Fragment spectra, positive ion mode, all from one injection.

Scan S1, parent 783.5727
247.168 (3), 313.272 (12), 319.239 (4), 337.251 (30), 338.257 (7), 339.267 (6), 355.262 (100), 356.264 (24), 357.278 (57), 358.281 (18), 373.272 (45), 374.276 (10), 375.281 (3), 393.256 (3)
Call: Tentatively CC(CCC(=O)O)C1CCC2C3C(O)CC4CC(OC(=O)CCC(C)C5CCC6C7C(O)CC8CC(O)CCC8(C)C7CC(O)C56C)CCC4(C)C3CCC12C or a related isomer (C48H78O8, [M+H]+). Observed at 412 s.
Peak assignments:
  373.272 C24H37O3+
  357.278 C24H37O2+
  355.262 C24H35O2+
  339.267 C24H35O+
  337.251 C24H33O+
  313.272 C19H37O3+
Structure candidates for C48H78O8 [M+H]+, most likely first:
  CC(CCC(=O)O)C1CCC2C3C(O)CC4CC(OC(=O)CCC(C)C5CCC6C7C(O)CC8CC(O)CCC8(C)C7CC(O)C56C)CCC4(C)C3CCC12C 0.21
  CC(CCC(=O)OC1CCC2(C)C(C1)CC(O)C1C2CC(O)C2(C)C(C(C)CCC(=O)O)CCC12)C1CCC2C3CCC4CC(O)CCC4(C)C3CC(O)C12C 0.10
  CC(CCC(=O)OC1CCC2(C)C(C1)CC(O)C1C2CC(O)C2(C)C(C(C)CCC(=O)O)CCC12)C1CCC2C3C(O)CC4CC(O)CCC4(C)C3CCC12C 0.07
  other 0.62

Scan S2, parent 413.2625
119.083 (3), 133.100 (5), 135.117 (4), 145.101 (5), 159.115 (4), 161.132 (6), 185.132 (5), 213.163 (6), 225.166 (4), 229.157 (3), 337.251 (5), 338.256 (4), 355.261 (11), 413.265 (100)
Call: Composition C24H38NaO4+; not identified further. Likely class: Steroids and steroid derivatives. This scan alone may not settle the call. Observed at 413 s.
Peak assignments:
  413.265 C24H38NaO4+ precursor
  338.256 C22H35NaO+•
  337.251 C24H33O+ loss of H5NaO3
  229.157 C16H21O+
  213.163 C16H21+
  185.132 C14H17+
  161.132 C12H17+
  145.101 C11H13+
  135.117 C10H15+

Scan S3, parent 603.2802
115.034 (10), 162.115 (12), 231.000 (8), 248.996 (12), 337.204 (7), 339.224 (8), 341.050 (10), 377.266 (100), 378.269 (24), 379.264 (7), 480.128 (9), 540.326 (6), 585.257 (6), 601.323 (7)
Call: Tentatively the lipid SQMG 18:2 (C27H48O11S, [M+Na]+). This scan alone may not settle the call. Observed at 417 s.
Peak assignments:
  341.050 C9H18NaO10S+
  337.204 C16H33O5S+

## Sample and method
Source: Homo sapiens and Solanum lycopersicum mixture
MS platform: maXis
Serum percent: 0
Extract: 70/30 methanol/water, SPE Oasis HLB
Material: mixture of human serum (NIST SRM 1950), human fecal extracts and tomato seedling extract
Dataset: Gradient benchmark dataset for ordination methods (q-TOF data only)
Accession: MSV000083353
